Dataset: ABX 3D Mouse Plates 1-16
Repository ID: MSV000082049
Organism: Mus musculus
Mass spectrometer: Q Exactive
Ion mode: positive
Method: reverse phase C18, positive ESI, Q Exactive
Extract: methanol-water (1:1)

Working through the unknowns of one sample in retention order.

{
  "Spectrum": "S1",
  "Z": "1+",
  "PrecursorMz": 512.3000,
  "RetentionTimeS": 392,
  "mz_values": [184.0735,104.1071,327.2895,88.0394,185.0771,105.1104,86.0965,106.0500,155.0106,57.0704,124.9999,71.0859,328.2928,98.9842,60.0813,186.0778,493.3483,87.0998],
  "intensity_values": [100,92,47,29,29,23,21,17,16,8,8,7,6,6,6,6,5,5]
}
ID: Tentatively the lipid LPS 17:0 (C23H46NO9P, [M+H]+).
Peak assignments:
57.0704 = C4H9+
60.0813 = C3H10N+
71.0859 = C5H11+
86.0965 = C5H12N+
88.0394 = C3H6NO2+
98.9842 = H4O4P+
104.1071 = C5H14NO+
106.0500 = C3H8NO3+
124.9999 = C2H6O4P+
155.0106 = C3H8O5P+
184.0735 = C5H15NO4P+
327.2895 = C20H39O3+

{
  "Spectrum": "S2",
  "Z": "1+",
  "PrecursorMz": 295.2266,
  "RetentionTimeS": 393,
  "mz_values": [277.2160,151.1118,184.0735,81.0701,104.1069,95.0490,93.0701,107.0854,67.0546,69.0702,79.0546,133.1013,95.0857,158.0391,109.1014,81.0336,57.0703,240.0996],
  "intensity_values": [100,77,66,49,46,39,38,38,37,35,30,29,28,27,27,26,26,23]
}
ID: Mass differences fit H2O to 277.2160. Low-mass fragments fit 151.1118 C10H15O+, 133.1013 C10H13+, 109.1014 C8H13+, 107.0854 C8H11+, 104.1069 C5H14NO+, 95.0857 C7H11+, 95.0490 C6H7O+, 93.0701 C7H9+, 81.0701 C6H9+, 81.0336 C5H5O+, 79.0546 C6H7+, 69.0702 C5H9+, 67.0546 C5H7+, 57.0703 C4H9+. Possible markers: 104.1069 (choline). No confident formula. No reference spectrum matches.

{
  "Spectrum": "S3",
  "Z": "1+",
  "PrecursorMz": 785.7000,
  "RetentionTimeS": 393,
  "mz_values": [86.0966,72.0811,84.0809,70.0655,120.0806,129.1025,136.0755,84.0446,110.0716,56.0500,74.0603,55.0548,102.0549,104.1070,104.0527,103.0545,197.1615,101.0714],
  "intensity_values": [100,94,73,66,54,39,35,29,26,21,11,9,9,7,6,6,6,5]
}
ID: Low-mass fragments fit 129.1025 C6H13N2O+, 120.0806 C8H10N+, 110.0716 C5H8N3+, 104.1070 C5H14NO+, 103.0545 C8H7+, 102.0549 C4H8NO2+, 101.0714 C4H9N2O+, 86.0966 C5H12N+, 84.0809 C5H10N+, 84.0446 C4H6NO+, 74.0603 C3H8NO+, 72.0811 C4H10N+, 70.0655 C4H8N+, 56.0500 C3H6N+, 55.0548 C4H7+. Possible markers: 120.0806 (phenylalanine immonium), 110.0716 (histidine immonium), 86.0966 (leucine or isoleucine immonium). No confident formula. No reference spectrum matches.

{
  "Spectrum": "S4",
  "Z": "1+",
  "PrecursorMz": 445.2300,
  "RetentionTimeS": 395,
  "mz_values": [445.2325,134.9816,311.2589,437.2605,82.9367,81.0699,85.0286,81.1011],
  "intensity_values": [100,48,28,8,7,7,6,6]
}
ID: Low-mass fragments fit 85.0286 C4H5O2+, 81.0699 C6H9+. No confident formula. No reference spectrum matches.

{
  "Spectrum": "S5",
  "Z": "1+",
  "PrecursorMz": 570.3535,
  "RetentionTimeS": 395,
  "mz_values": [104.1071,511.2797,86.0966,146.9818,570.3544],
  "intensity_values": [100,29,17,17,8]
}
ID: Tentatively the lipid LPC 20:2 (C28H54NO7P, [M+Na]+).
Peak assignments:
86.0966 = C5H12N+
104.1071 = C5H14NO+
146.9818 = C2H5NaO4P+
511.2797 = C25H45NaO7P+ (C3H9N lost)
570.3544 = precursor

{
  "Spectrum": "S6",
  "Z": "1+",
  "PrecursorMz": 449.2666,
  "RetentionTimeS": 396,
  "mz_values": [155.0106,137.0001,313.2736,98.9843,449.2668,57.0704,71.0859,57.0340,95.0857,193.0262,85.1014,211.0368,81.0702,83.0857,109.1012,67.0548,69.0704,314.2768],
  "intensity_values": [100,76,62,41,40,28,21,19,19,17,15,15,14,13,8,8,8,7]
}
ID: C22H42O7P+; most likely C22H41O7P as [M+H]+. No structure assigned. Another ion of the same compound would help confirm this.
Peak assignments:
57.0340 = C3H5O+
57.0704 = C4H9+
67.0548 = C5H7+
69.0704 = C5H9+
71.0859 = C5H11+
81.0702 = C6H9+
83.0857 = C6H11+
85.1014 = C6H13+
95.0857 = C7H11+
98.9843 = H4O4P+
109.1012 = C8H13+
137.0001 = C3H6O4P+
155.0106 = C3H8O5P+
193.0262 = C6H10O5P+
211.0368 = C6H12O6P+
313.2736 = C19H37O3+
449.2668 = precursor

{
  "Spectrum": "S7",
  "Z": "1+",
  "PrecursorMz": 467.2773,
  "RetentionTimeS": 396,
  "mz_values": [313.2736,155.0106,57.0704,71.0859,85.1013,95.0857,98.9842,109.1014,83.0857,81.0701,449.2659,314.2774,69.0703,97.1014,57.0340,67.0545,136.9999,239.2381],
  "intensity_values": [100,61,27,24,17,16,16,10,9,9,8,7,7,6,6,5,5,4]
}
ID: Best ion formula, uncertain: C22H44O8P+. Likely class: Glycerophospholipids.
Peak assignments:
57.0340 = C3H5O+
57.0704 = C4H9+
67.0545 = C5H7+
69.0703 = C5H9+
71.0859 = C5H11+
81.0701 = C6H9+
83.0857 = C6H11+
85.1013 = C6H13+
95.0857 = C7H11+
97.1014 = C7H13+
98.9842 = H4O4P+
109.1014 = C8H13+
136.9999 = C3H6O4P+
155.0106 = C3H8O5P+
239.2381 = C16H31O+
313.2736 = C19H37O3+
449.2659 = C22H42O7P+ (H2O lost)

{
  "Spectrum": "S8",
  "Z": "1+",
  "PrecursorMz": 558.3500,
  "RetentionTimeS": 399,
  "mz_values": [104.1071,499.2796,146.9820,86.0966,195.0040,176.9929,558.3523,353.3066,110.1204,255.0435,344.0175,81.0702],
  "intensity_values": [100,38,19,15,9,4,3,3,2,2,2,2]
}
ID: Tentatively the lipid LPC 19:1 (C27H54NO7P, [M+Na]+).
Peak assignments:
86.0966 = C5H12N+
104.1071 = C5H14NO+
146.9820 = C2H5NaO4P+
176.9929 = C3H7NaO5P+
195.0040 = C3H9NaO6P+
499.2796 = C24H45NaO7P+ (C3H9N lost)
558.3523 = precursor

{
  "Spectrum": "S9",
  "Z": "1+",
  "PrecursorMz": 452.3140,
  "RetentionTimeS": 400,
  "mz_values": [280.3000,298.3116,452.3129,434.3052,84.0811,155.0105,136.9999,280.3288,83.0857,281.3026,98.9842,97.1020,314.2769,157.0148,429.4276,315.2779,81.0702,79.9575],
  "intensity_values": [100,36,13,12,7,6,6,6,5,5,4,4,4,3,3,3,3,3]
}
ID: Tentatively the lipid LPE O-17:1 (C22H46NO6P, [M+H]+).
Peak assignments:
83.0857 = C6H11+
84.0811 = C5H10N+
98.9842 = H4O4P+
136.9999 = C3H6O4P+
155.0105 = C3H8O5P+
280.3000 = C19H38N+
298.3116 = C19H40NO+
434.3052 = C22H45NO5P+ (H2O lost)
452.3129 = precursor

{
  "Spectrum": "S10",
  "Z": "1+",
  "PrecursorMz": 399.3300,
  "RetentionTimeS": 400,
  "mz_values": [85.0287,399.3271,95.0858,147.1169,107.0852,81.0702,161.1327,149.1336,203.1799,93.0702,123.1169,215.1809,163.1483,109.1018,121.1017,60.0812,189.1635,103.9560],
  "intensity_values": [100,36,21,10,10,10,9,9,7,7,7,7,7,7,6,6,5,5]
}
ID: Low-mass fragments fit 163.1483 C12H19+, 161.1327 C12H17+, 147.1169 C11H15+, 123.1169 C9H15+, 121.1017 C9H13+, 109.1018 C8H13+, 107.0852 C8H11+, 95.0858 C7H11+, 93.0702 C7H9+, 85.0287 C4H5O2+, 81.0702 C6H9+, 60.0812 C3H10N+. Possible markers: 85.0287 (the acylcarnitine marker). No confident formula. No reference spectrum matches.

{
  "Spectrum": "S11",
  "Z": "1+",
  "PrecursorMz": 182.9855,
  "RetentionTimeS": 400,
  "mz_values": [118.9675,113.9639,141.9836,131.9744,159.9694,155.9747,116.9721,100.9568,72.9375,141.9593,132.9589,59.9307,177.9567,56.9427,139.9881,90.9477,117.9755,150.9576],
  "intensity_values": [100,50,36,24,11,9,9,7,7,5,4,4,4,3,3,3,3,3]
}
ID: Reads as inorganic or metal-containing ion.

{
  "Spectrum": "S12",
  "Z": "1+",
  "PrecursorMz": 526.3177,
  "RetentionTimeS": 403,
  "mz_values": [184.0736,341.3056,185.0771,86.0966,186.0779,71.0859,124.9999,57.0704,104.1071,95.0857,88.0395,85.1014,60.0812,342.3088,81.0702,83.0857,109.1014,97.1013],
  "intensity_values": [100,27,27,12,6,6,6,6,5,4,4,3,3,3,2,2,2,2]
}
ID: Low-mass fragments fit 86.0966 C5H12N+, 71.0859 C5H11+, 57.0704 C4H9+. No confident formula. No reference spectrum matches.

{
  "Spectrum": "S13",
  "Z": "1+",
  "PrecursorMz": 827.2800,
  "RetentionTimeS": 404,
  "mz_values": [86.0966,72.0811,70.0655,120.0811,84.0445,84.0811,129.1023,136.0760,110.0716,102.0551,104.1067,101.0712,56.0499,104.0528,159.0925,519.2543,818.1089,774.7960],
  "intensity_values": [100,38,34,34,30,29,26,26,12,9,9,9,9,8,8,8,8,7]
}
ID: Low-mass fragments fit 159.0925 C10H11N2+, 136.0760 C8H10NO+, 129.1023 C6H13N2O+, 120.0811 C8H10N+, 110.0716 C5H8N3+, 104.1067 C5H14NO+, 102.0551 C4H8NO2+, 101.0712 C4H9N2O+, 86.0966 C5H12N+, 84.0811 C5H10N+, 84.0445 C4H6NO+, 72.0811 C4H10N+, 70.0655 C4H8N+, 56.0499 C3H6N+. Possible markers: 136.0760 (tyrosine immonium), 120.0811 (phenylalanine immonium), 86.0966 (leucine or isoleucine immonium). No confident formula. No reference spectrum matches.

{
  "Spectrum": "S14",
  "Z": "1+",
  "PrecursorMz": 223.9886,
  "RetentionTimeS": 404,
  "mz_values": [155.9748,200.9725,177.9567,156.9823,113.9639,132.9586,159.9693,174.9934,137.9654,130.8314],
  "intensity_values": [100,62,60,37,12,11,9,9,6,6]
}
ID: Reads as inorganic or metal-containing ion.

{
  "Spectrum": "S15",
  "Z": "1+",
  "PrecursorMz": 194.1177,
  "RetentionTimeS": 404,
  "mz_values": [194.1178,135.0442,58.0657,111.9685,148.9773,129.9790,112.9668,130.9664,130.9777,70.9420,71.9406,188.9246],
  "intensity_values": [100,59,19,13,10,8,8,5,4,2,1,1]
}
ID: C11H16NO2+; most likely C11H16NO2 as [M]+. No structure assigned.
Peak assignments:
58.0657 = C3H8N+
135.0442 = C8H7O2+ (C3H9N lost)
194.1178 = precursor
Possible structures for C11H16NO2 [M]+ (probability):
(4-carboxyphenyl)methyl-trimethylazanium, C[N+](C)(C)Cc1ccc(C(=O)O)cc1 0.52
other 0.48
